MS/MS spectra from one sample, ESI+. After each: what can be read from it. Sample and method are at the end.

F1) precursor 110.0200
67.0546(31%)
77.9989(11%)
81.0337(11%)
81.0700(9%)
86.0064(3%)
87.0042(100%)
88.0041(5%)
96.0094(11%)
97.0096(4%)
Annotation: Not annotated. tR 6.1 min.

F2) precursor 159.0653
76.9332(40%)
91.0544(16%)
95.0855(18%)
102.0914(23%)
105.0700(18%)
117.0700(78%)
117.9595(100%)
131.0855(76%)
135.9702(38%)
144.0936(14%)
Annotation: Likely inorganic or metal-containing ion. This scan alone may not settle the call. tR 6.0 min.

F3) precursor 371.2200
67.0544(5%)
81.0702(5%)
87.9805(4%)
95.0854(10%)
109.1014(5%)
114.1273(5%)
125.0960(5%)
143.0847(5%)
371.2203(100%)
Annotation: Ion formula probably C21H32NaO4+. Another ion of the same compound would help confirm this. tR 6.1 min.
Peak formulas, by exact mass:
  67.0544 C5H7+
  81.0702 C6H9+
  95.0854 C7H11+
  109.1014 C8H13+
  125.0960 C8H13O+
  143.0847 C11H11+
  371.2203 C21H32NaO4+ precursor

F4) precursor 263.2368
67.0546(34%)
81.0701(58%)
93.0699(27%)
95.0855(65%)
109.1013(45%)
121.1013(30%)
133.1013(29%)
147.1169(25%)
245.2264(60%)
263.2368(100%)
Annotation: Composition C18H31O+; not identified further. Class: Fatty Acyls. tR 6.0 min.
Peak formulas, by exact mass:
  67.0546 C5H7+ loss of C13H24O
  81.0701 C6H9+ loss of C12H22O
  93.0699 C7H9+ loss of C11H22O
  95.0855 C7H11+ loss of C11H20O
  109.1013 C8H13+ loss of C10H18O
  121.1013 C9H13+ loss of C9H18O
  133.1013 C10H13+ loss of C8H18O
  147.1169 C11H15+ loss of C7H16O
  245.2264 C18H29+ loss of H2O
  263.2368 C18H31O+ precursor

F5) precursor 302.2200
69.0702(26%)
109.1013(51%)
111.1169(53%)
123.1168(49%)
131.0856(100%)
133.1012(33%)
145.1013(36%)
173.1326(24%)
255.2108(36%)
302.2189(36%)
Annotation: Composition C20H29O2+; not identified further. The selected precursor is its M+1 isotope peak. tR 6.0 min.

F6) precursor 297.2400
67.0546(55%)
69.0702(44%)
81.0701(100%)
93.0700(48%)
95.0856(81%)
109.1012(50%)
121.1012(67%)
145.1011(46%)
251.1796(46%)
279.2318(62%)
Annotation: Tentative formulas, best first: C16H34NaO3+ 0.29. Fragments with one fitting formula: 95.0856 C7H11+, 93.0700 C7H9+, 81.0701 C6H9+, 69.0702 C5H9+, 67.0546 C5H7+. tR 6.0 min.

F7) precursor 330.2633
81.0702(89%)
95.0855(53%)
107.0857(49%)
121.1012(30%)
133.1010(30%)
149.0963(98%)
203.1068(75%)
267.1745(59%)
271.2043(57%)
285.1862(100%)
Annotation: Ion formula probably C18H36NO4+. tR 6.1 min.
Peak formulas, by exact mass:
  81.0702 C6H9+
  95.0855 C7H11+
  107.0857 C8H11+
  121.1012 C9H13+
  133.1010 C10H13+ loss of C8H23NO4
  149.0963 C10H13O+ loss of C8H23NO3

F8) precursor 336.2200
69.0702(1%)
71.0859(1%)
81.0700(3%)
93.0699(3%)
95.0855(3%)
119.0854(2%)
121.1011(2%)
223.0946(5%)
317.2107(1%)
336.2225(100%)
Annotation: Fragments with one fitting formula: 121.1011 C9H13+, 119.0854 C9H11+, 95.0855 C7H11+, 93.0699 C7H9+, 81.0700 C6H9+, 71.0859 C5H11+, 69.0702 C5H9+. tR 6.0 min.

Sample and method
Source given for the study: C57BL/6N
Mass spectrometer: Q Exactive
Study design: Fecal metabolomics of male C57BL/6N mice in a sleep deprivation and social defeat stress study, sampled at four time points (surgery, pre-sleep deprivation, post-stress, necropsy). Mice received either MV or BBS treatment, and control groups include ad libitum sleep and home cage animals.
This injection: method: C18 reverse phase, positive mode, Q Exactive; latitude and longitude as deposited: 42.06 N, 87.67 W; extract: methanol-water (1:1); material: rodent bedding; time: surgery
Dataset: ONR Primary - Stool
